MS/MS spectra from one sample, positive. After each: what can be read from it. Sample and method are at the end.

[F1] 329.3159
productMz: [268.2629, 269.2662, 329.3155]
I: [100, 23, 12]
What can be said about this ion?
Tentatively N,N-dimethyl-3-(tetradecanoylamino)propan-1-amine oxide, CCCCCCCCCCCCCC(=O)NCCC[N+](C)(C)[O-] or a related isomer (C19H40N2O2, [M+H]+). Class: Fatty Acyls. Estimated probability 0.62. RT = 300 s.
Candidates for C19H40N2O2 [M+H]+, with the chance of each: N,N-dimethyl-3-(tetradecanoylamino)propan-1-amine oxide, CCCCCCCCCCCCCC(=O)NCCC[N+](C)(C)[O-] 62%; other 38%

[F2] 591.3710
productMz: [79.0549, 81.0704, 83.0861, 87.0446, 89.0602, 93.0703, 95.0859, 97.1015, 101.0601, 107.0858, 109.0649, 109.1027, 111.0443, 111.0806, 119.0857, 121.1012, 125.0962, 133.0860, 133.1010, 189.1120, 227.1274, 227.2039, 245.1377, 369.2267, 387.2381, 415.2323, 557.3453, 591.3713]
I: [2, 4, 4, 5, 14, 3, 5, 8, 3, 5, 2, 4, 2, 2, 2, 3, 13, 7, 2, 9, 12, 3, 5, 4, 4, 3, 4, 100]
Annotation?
Tentatively CCCCCCCCCC(=O)OCCOCCOCCOCCOCCOCCOCCOCCOCCO (C28H56O11, [M+Na]+). This ion alone may not settle the call. Estimated probability 0.67. RT = 305 s

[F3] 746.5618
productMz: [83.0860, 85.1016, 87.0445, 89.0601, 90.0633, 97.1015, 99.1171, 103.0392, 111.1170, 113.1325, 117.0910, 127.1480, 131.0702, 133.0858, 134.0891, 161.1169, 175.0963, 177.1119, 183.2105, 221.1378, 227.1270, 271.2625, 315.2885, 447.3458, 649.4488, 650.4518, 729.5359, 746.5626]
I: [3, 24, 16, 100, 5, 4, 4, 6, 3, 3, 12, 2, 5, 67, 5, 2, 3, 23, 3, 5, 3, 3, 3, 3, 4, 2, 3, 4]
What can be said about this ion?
Tentatively CCCCCCCCCCCCCOCCOCCOCCOCCOCCOCCOCCOCCOCCOCCOCCOCCO or a related isomer (C37H76O13, [M+NH4]+). Estimated probability 0.51. RT = 330 s.
Candidates for C37H76O13 [M+NH4]+, with the chance of each: CCCCCCCCCCCCCOCCOCCOCCOCCOCCOCCOCCOCCOCCOCCOCCOCCO 37%; CC(C)CCCCCCCCCCOCCOCCOCCOCCOCCOCCOCCOCCOCCOCCOCCOCCO 4%; other 59%

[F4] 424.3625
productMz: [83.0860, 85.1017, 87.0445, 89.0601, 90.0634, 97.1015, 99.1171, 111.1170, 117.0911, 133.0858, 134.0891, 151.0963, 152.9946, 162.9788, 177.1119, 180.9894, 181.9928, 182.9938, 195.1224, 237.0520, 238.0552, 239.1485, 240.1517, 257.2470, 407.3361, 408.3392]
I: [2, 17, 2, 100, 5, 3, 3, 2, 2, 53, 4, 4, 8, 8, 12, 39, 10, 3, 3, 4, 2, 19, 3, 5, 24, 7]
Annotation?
Main product ions: 407.3361 C22H47O6+, 239.1485 C10H23O6+, 85.1017 C6H13+. Tentatively Laureth-5, CCCCCCCCCCCCOCCOCCOCCOCCOCCO or a related isomer (C22H46O6, [M+NH4]+). Class: Organooxygen compounds. Estimated probability 0.58. RT = 334 s.
Candidates for C22H46O6 [M+NH4]+, with the chance of each: Laureth-5, CCCCCCCCCCCCOCCOCCOCCOCCOCCO 58%; other 42%

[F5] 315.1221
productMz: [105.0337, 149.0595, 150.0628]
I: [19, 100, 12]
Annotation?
Peaks explained: 149.0595 C9H9O2+, 105.0337 C7H5O+. Likely Diethylene glycol dibenzoate, O=C(OCCOCCOC(=O)c1ccccc1)c1ccccc1 or a close isomer (C18H18O5, [M+H]+). Estimated probability 0.89. RT = 303 s.
Candidates for C18H18O5 [M+H]+, with the chance of each: Diethylene glycol dibenzoate, O=C(OCCOCCOC(=O)c1ccccc1)c1ccccc1 42%; other 58%

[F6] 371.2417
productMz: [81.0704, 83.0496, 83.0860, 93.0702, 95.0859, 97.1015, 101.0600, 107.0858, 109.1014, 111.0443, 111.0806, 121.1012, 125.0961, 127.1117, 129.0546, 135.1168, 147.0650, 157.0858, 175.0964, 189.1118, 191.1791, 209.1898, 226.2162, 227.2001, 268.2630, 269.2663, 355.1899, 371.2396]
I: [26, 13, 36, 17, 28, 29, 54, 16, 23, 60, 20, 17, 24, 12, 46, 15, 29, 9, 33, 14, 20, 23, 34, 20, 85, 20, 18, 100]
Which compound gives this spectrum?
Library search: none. Formula: undetermined. Neutral losses: C6H10O5 to 209.1898, C6H12O6 to 191.1791. Small ions: 129.0546 C6H9O3+, 111.0443 C6H7O2+, 109.1014 C8H13+, 101.0600 C5H9O2+, 97.1015 C7H13+, 95.0859 C7H11+, 83.0860 C6H11+, 81.0704 C6H9+. RT = 308 s

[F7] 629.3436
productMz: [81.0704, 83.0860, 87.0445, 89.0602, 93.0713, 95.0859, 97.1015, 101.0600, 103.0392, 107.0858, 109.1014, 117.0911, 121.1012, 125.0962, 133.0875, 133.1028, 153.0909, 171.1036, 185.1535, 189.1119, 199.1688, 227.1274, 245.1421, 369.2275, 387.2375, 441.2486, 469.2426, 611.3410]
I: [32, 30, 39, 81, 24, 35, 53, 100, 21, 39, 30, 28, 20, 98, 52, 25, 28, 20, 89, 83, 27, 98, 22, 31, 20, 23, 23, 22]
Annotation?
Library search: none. Formula: undetermined. Small ions: 107.0858 C8H11+, 101.0600 C5H9O2+, 97.1015 C7H13+, 95.0859 C7H11+, 89.0602 C4H9O2+, 87.0445 C4H7O2+, 83.0860 C6H11+, 81.0704 C6H9+. Often a marker: 89.0602 (polyethylene glycol unit); isomers are possible. RT = 297 s

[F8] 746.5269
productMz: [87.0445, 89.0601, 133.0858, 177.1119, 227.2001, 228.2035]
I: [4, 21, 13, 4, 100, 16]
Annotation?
Peaks explained: 227.2001 C14H27O2+, 89.0601 C4H9O2+. Likely CCCCCCCCCCCC(=O)OCCOCCOCCOCCOCCOCCOCCOCCOCCOCCOCCOCCO or a close isomer (C36H72O14, [M+NH4]+). Class: Fatty Acyls. Estimated probability 0.70. RT = 321 s.
Candidates for C36H72O14 [M+NH4]+, with the chance of each: CCCCCCCCCCCC(=O)OCCOCCOCCOCCOCCOCCOCCOCCOCCOCCOCCOCCO 70%; other 30%

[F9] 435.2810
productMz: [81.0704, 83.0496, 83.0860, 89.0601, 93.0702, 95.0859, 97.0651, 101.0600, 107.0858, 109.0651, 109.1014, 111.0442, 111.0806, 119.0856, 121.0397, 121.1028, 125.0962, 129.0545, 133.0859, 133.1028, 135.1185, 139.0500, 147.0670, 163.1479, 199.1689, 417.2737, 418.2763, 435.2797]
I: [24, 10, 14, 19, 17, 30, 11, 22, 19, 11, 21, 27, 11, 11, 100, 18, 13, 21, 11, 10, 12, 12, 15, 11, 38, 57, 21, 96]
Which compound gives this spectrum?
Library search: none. Formula: undetermined. Small ions: 111.0442 C6H7O2+, 109.1014 C8H13+, 107.0858 C8H11+, 101.0600 C5H9O2+, 95.0859 C7H11+, 93.0702 C7H9+, 89.0601 C4H9O2+, 81.0704 C6H9+. Often a marker: 89.0601 (polyethylene glycol unit); isomers are possible. RT = 302 s

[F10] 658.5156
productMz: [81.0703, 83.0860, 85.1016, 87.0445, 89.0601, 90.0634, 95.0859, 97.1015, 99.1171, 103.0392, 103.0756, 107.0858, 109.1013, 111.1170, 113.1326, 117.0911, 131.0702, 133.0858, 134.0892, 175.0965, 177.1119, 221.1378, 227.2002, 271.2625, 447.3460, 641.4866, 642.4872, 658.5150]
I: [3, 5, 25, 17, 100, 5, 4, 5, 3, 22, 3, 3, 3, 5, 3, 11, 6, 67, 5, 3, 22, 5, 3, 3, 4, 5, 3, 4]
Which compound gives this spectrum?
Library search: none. Formula: undetermined. Small ions: 117.0911 C6H13O2+, 103.0392 C4H7O3+, 89.0601 C4H9O2+, 87.0445 C4H7O2+, 85.1016 C6H13+. Often a marker: 89.0601 (polyethylene glycol unit); isomers are possible. RT = 329 s

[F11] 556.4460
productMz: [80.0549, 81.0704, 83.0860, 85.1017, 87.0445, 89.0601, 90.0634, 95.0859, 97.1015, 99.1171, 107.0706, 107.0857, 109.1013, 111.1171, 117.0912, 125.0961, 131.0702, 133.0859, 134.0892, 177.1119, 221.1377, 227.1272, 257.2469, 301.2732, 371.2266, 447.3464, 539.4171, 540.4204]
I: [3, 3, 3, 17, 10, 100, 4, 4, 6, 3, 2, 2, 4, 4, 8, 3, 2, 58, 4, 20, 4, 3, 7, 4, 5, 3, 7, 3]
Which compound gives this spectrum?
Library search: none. Formula: undetermined. Small ions: 117.0912 C6H13O2+, 97.1015 C7H13+, 89.0601 C4H9O2+, 87.0445 C4H7O2+, 85.1017 C6H13+. Often a marker: 89.0601 (polyethylene glycol unit); isomers are possible. RT = 327 s

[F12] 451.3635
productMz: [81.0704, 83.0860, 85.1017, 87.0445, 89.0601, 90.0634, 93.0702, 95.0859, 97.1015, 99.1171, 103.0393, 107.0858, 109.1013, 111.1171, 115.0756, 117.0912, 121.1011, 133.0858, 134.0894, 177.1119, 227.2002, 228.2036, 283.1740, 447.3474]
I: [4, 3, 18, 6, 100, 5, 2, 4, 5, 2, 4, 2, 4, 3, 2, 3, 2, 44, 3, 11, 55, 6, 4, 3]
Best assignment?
Fragments: 227.2002 C14H27O2+, 97.1015 C7H13+, 87.0445 C4H7O2+, 85.1017 C6H13+. Tentatively Hexaethylene glycol monododecyl ether, CCCCCCCCCCCCOCCOCCOCCOCCOCCOCCO or a related isomer (C24H50O7, [M+H]+). Class: Organooxygen compounds. Estimated probability 0.54. RT = 325 s.
Candidates for C24H50O7 [M+H]+, with the chance of each: Hexaethylene glycol monododecyl ether, CCCCCCCCCCCCOCCOCCOCCOCCOCCOCCO 54%; other 46%

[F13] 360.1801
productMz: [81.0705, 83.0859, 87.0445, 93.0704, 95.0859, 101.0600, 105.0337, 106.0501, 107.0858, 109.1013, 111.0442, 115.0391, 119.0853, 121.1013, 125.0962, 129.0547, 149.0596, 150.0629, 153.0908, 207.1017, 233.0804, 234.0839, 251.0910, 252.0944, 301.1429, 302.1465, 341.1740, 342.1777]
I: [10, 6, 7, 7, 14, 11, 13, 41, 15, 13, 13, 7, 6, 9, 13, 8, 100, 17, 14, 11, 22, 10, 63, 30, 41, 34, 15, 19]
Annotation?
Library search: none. Formula candidates: C20H26NO5+ (score 0.50, explains 75%). Assuming C20H26NO5+: main product ions: 301.1429 C18H21O4+, 251.0910 C13H15O5+, 233.0804 C13H13O4+, 149.0596 C9H9O2+, 107.0858 C8H11+, 106.0501 C3H8NO3+. RT = 303 s

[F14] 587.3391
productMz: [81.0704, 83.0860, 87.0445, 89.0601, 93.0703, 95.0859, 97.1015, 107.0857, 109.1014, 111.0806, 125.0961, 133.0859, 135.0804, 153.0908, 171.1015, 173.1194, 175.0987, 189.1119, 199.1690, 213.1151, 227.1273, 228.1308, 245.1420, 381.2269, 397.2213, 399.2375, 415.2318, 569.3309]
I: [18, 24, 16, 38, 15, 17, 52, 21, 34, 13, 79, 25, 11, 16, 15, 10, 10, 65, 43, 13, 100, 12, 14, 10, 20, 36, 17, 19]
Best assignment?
Best ion formula, uncertain: C30H51O11+. This ion alone may not settle the call. Estimated probability 0.80. RT = 302 s

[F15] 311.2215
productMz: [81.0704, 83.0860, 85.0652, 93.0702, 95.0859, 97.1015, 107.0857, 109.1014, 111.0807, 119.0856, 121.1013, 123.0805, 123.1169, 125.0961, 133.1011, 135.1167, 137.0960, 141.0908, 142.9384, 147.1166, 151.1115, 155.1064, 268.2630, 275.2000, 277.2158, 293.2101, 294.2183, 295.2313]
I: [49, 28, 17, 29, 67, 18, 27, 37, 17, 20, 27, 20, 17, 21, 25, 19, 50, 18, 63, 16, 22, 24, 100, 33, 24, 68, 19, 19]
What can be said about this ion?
Fragment formulas: 275.2000 C18H27O2+, 137.0960 C9H13O+, 109.1014 C8H13+, 95.0859 C7H11+, 93.0702 C7H9+, 81.0704 C6H9+. Composition C18H31O4+; not identified further. Class: Fatty Acyls. Estimated probability 1.00. RT = 299 s

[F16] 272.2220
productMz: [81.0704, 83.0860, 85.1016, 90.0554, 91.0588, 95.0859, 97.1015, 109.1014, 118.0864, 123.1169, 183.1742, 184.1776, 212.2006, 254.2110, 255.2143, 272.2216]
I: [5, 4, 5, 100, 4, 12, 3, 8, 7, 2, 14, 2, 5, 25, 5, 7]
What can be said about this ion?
Assigned ions: 254.2110 C15H28NO2+, 90.0554 C3H8NO2+. Ion C15H30NO3+, likely [M+H]+ of C15H29NO3; structure open. Class: Carboxylic acids and derivatives. Estimated probability 0.99. RT = 304 s.
Candidates for C15H29NO3 [M+H]+, with the chance of each: 2-(dodecanoylamino)propanoic acid, CCCCCCCCCCCC(=O)NC(C)C(=O)O 20%; 3-(dodecanoylamino)propanoic acid, CCCCCCCCCCCC(=O)NCCC(=O)O 11%; N-Dodecanoyl-N-methylglycine, CCCCCCCCCCCC(=O)N(C)CC(=O)O 3%; other 66%

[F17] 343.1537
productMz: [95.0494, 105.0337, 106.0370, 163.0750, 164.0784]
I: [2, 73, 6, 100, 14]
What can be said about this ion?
Fragment formulas: 163.0750 C10H11O2+, 105.0337 C7H5O+. Tentatively Di(propylene glycol) dibenzoate, CC(COCC(C)OC(=O)c1ccccc1)OC(=O)c1ccccc1 (C20H22O5, [M+H]+). Class: Benzene and substituted derivatives. Estimated probability 0.61. RT = 317 s.
Candidates for C20H22O5 [M+H]+, with the chance of each: Di(propylene glycol) dibenzoate, CC(COCC(C)OC(=O)c1ccccc1)OC(=O)c1ccccc1 61%; 2-(2-benzoyloxypropoxy)propyl benzoate, CC(COC(=O)c1ccccc1)OCC(C)OC(=O)c1ccccc1 11%; 3-(3-benzoyloxypropoxy)propyl benzoate, O=C(OCCCOCCCOC(=O)c1ccccc1)c1ccccc1 10%; 2-(1-benzoyloxypropan-2-yloxy)propyl benzoate, CC(COC(=O)c1ccccc1)OC(C)COC(=O)c1ccccc1 9%; other 9%

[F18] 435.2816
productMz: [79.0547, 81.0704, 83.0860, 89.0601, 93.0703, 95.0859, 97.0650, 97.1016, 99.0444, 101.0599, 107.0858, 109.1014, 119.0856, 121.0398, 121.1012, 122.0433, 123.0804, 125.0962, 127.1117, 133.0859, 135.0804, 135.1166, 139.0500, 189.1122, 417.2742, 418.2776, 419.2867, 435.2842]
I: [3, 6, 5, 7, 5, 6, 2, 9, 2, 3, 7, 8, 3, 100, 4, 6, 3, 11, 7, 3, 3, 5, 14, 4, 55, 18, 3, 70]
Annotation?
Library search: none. Formula: undetermined. Small ions: 139.0500 C6H7N2O2+, 127.1117 C8H15O+, 109.1014 C8H13+, 107.0858 C8H11+, 97.1016 C7H13+, 95.0859 C7H11+, 89.0601 C4H9O2+, 81.0704 C6H9+. RT = 291 s

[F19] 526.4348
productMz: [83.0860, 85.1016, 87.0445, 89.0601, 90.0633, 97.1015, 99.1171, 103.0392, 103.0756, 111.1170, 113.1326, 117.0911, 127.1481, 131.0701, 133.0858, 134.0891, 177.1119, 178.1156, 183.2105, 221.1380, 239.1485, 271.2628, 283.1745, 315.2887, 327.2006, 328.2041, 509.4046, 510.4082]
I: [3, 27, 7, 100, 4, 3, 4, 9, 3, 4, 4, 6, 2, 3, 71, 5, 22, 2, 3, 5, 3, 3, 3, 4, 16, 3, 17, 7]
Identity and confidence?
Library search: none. Formula: undetermined. Small ions: 117.0911 C6H13O2+, 103.0392 C4H7O3+, 89.0601 C4H9O2+, 87.0445 C4H7O2+, 85.1016 C6H13+. Often a marker: 89.0601 (polyethylene glycol unit); isomers are possible. RT = 333 s

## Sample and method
Source given for the study: environmental samples
Acquired on: Q Exactive
Study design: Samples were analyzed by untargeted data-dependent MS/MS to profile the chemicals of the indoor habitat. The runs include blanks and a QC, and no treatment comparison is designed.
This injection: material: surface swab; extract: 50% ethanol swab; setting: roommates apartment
Study: MS Human Habitat Group 4
MassIVE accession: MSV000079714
